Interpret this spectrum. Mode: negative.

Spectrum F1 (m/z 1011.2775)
m/z 72.9932=146 [C2HO3-] / 123.0454=69 [C7H7O2-] / 133.0298=248 [C8H5O2-] / 134.0374=25 / 135.0455=188 [C8H7O2-] / 161.0246=999 [C9H5O3-] / 163.0036=35 / 178.0273=56 / 179.0352=150 [C9H7O4-] / 179.0708=20 / 183.0660=16 / 193.0507=106 [C10H9O4-] / 197.0457=183 [C9H9O5-] / 223.0615=24 / 241.0720=43 [C11H13O6-] / 284.0695=30 / 299.0930=43 [C17H15O5-] / 343.1193=41 [C19H19O6-] / 358.1064=27 / 359.0775=417 [C18H15O8-] / 373.1295=140 [C20H21O7-] / 403.1400=430 [C21H23O8-].
ID: Ion formula probably C48H51O24-. Estimated probability 0.84. CE 27.5.
